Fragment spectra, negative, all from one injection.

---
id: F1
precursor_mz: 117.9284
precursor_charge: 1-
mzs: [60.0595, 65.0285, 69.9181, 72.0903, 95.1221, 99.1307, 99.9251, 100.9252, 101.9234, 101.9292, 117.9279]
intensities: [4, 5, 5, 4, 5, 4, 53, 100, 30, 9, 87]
Reads as inorganic or metal-containing ion. This scan alone may not settle the call. Eluted at 675 s. Collision energy 35.

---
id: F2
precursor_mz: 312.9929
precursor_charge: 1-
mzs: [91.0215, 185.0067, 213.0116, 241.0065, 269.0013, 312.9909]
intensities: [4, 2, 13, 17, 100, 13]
Ion C14H5N2O5S-, likely [M-H]- of C14H6N2O5S; structure open. Eluted at 675 s. Collision energy 35.

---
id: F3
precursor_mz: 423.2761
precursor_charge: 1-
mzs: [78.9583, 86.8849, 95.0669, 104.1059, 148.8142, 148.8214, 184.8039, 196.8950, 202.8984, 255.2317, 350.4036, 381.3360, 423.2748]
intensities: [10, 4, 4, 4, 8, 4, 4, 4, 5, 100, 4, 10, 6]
Tentative composition C24H39O6-. Eluted at 675 s. Collision energy 35.
Fragment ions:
  423.2748 = precursor
  255.2317 = C16H31O2-

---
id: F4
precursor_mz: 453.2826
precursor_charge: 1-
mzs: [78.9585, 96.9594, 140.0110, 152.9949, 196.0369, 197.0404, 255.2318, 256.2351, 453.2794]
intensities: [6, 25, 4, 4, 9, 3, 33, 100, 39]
Ion formula C21H43NO7P-; adduct and structure open. The selected precursor is its M+1 isotope peak. Eluted at 676 s. Collision energy 35.

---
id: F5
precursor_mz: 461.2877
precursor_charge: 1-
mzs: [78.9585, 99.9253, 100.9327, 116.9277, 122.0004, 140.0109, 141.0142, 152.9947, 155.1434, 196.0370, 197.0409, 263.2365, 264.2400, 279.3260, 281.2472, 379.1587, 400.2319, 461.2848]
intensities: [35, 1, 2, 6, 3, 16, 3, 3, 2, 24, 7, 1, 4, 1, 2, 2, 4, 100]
Tentatively the lipid LPE O-18:3 (C23H44NO6P, [M-H]-). The selected precursor is its M+1 isotope peak. Eluted at 677 s. Collision energy 35.

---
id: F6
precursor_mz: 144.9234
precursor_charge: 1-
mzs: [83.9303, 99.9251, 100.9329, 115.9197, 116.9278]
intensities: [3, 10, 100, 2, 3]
Reads as inorganic or metal-containing ion. Eluted at 677 s. Collision energy 35.

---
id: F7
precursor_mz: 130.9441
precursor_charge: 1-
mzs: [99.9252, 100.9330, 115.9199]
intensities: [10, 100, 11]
Reads as inorganic or metal-containing ion. Eluted at 677 s. Collision energy 35.

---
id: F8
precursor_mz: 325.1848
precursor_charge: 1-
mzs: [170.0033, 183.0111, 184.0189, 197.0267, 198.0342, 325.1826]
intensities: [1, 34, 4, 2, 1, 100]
Tentatively 4-dodecan-6-ylbenzenesulfonic acid, CCCCCCC(CCCCC)c1ccc(S(=O)(=O)O)cc1 or a related isomer (C18H30O3S, [M-H]-). Eluted at 678 s. Collision energy 35.
Fragment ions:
  325.1826 = precursor
  197.0267 = C9H9O3S-
  184.0189 = C8H8O3S-•
  183.0111 = C8H7O3S-
Candidates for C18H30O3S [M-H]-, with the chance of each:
  4-dodecan-3-ylbenzenesulfonic acid, CCCCCCCCCC(CC)c1ccc(S(=O)(=O)O)cc1: 0.30
  4-dodecan-2-ylbenzenesulfonic acid, CCCCCCCCCCC(C)c1ccc(S(=O)(=O)O)cc1: 0.09
  4-dodecan-6-ylbenzenesulfonic acid, CCCCCCC(CCCCC)c1ccc(S(=O)(=O)O)cc1: 0.03
  4-(4,6,8-trimethylnonan-3-yl)benzenesulfonic acid, CCC(c1ccc(S(=O)(=O)O)cc1)C(C)CC(C)CC(C)C: 0.03
  none of these: 0.55

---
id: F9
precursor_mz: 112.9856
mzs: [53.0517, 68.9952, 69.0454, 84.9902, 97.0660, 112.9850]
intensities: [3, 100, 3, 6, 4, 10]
Tentatively Trifluoroacetic acid, O=C(O)C(F)(F)F (C2HF3O2, [M-H]-). Likely class: Carboxylic acids and derivatives. Eluted at 678 s. Collision energy 35.
Fragment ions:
  112.9850 = precursor
  84.9902 = CF3O- loss of CO
  68.9952 = CF3- loss of CO2
Candidates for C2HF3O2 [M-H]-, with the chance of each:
  Trifluoroacetic acid, O=C(O)C(F)(F)F: 0.60
  2,2-difluoro-2-hydroxyacetyl fluoride, O=C(F)C(O)(F)F: 0.09
  none of these: 0.31

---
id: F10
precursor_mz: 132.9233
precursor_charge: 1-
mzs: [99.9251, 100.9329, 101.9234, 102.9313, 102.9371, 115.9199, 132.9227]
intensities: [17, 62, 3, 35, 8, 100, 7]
Reads as inorganic or metal-containing ion. Eluted at 678 s. Collision energy 35.

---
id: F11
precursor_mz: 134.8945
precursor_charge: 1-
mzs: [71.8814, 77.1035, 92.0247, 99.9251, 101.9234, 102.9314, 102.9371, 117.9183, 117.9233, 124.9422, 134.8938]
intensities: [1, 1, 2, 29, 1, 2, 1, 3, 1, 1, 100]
Reads as inorganic or metal-containing ion. Eluted at 678 s. Collision energy 35.

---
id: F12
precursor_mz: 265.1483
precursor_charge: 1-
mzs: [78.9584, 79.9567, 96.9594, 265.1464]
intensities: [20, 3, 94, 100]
[M-H]- of C12H26O4S; probably Dodecyl sulfate, CCCCCCCCCCCCOS(=O)(=O)O or a near isomer. Likely class: Organic sulfuric acids and derivatives. Eluted at 679 s. Collision energy 35.
Fragment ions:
  265.1464 = precursor
  96.9594 = HO4S-
Candidates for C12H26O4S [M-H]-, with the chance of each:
  Dodecyl sulfate, CCCCCCCCCCCCOS(=O)(=O)O: 0.81
  none of these: 0.19

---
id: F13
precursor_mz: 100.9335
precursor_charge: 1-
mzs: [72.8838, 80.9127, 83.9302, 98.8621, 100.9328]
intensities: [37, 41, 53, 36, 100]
Reads as inorganic or metal-containing ion. Eluted at 679 s. Collision energy 35.

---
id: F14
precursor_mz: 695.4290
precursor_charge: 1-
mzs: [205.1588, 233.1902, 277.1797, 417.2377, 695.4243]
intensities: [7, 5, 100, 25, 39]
[M-H]- of C40H60N2O8, probably Antioxidant 697, CC(C)(C)c1cc(CCC(=O)OCCNC(=O)C(=O)NCCOC(=O)CCc2cc(C(C)(C)C)c(O)c(C(C)(C)C)c2)cc(C(C)(C)C)c1O. Eluted at 679 s. Collision energy 35.
Fragment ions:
  695.4243 = precursor
  417.2377 = C23H33N2O5-
  277.1797 = C17H25O3- (*OC(=O)CCc1cc(C(C)(C)C)c(O)c(C(C)(C)C)c1)
  233.1902 = C16H25O- (*CCc1cc(C(C)(C)C)c(O)c(C(C)(C)C)c1)
  205.1588 = C14H21O- (*c1cc(C(C)(C)C)c(O)c(C(C)(C)C)c1)
Candidates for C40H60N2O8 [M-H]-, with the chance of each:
  Antioxidant 697, CC(C)(C)c1cc(CCC(=O)OCCNC(=O)C(=O)NCCOC(=O)CCc2cc(C(C)(C)C)c(O)c(C(C)(C)C)c2)cc(C(C)(C)C)c1O: 0.79
  none of these: 0.21

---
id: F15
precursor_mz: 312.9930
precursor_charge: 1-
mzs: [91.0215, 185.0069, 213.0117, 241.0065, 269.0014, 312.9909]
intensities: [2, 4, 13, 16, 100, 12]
Ion C14H5N2O5S-, likely [M-H]- of C14H6N2O5S; structure open. Eluted at 680 s. Collision energy 35.

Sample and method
Source: Homo sapiens
MS platform: Thermo Fusion Tribrid Orbitrap
Run details: treatment: none (non-IBD control); clinical group: non-IBD control; material: colon biopsy; chromatography: Reversed phase; ACQUITY UPLC CSH C18 (100 x 1 mm, 1.7 um); factor: Control
Title: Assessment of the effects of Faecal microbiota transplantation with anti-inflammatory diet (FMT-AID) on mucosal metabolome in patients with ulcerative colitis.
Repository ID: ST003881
